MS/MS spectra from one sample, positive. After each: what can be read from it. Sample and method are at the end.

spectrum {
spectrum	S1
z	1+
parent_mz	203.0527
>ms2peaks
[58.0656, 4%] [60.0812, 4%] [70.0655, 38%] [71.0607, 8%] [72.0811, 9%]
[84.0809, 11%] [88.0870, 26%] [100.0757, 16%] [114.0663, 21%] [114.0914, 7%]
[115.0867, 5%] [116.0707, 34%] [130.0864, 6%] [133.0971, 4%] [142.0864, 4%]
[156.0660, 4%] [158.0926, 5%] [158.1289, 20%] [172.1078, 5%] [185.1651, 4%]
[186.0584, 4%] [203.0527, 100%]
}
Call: Small ions: 71.0607 C3H7N2+. No formula scored well. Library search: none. RT = 16 s

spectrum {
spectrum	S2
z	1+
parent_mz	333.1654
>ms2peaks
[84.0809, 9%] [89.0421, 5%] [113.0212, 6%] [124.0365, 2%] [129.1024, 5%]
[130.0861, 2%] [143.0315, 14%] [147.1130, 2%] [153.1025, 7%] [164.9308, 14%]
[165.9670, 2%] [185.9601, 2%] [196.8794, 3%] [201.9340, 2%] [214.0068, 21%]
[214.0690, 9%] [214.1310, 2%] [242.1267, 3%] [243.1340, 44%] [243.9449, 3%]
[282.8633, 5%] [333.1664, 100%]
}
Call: The ion is C14H25N2O7+. A better scan would help confirm this. RT = 16 s

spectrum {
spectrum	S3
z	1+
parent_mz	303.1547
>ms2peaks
[70.0655, 1%] [84.0808, 3%][C5H10N+] [112.8957, 3%] [123.0917, 11%][C7H11N2+] [158.0812, 2%]
[213.1235, 62%][C10H17N2O3+ (loss of C3H6O3)] [214.1273, 2%] [218.8598, 1%] [234.8344, 4%] [236.8698, 2%]
[243.1706, 11%] [244.1740, 3%] [285.1436, 2%] [288.1304, 1%] [303.1547, 100%][C13H23N2O6+ precursor]
}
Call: Best ion formula, uncertain: C13H23N2O6+. A better scan would help confirm this. Confidence 0.71. RT = 15 s

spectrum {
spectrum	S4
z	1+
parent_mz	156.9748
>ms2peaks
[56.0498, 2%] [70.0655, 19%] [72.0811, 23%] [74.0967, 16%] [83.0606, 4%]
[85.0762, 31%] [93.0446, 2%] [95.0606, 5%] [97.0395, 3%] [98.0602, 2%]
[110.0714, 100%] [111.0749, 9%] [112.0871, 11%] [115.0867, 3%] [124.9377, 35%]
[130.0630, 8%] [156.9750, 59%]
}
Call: No formula scored well. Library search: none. RT = 14 s

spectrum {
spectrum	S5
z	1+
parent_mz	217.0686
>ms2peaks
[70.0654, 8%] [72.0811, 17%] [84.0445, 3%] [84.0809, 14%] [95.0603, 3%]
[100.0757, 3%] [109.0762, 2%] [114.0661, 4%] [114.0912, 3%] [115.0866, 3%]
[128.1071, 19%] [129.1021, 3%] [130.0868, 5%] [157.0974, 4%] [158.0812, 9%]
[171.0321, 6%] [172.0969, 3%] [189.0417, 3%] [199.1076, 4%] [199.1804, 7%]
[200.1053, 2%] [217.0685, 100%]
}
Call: Small ions: 114.0661 C4H8N3O+, 109.0762 C6H9N2+, 95.0603 C5H7N2+, 84.0445 C4H6NO+, 70.0654 C4H8N+. Often a marker: 70.0654 (proline immonium); isomers are possible. No formula scored well. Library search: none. RT = 16 s

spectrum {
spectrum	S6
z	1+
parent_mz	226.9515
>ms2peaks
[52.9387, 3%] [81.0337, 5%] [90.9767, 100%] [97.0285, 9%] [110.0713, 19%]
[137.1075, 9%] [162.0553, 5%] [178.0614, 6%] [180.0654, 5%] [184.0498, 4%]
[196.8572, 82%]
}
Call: Likely salt cluster ion: C3HO4F3Na3+. A better scan would help confirm this. Confidence 0.95. RT = 14 s

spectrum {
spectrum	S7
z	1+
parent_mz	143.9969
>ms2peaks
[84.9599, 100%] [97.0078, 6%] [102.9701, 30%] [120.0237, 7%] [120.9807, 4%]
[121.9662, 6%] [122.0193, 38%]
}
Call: Likely inorganic or metal-containing ion. A better scan would help confirm this. Confidence 0.78. RT = 8 s

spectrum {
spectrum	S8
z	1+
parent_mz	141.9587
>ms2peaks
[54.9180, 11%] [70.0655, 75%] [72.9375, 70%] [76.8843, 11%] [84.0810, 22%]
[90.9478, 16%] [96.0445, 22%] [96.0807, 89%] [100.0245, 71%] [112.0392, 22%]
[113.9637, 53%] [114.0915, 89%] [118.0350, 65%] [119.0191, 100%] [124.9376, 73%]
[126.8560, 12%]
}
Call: Likely inorganic or metal-containing ion. A better scan would help confirm this. Confidence 0.78. RT = 14 s

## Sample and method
Sample origin: Mus musculus
Instrument: Q Exactive
Run details: time: day 62; method: C18 reverse phase, positive mode, Q Exactive; treatment: vehicle (borate-buffered saline); social defeat: SHC; setting: chronic disruption of rhythms; strain: C57BL/6N; material: feces; latitude and longitude as deposited: 40.10 N, 107.25 W
Title: ONR Primary - Stool
Tags: GNPS, stool, sleep, metabolomics
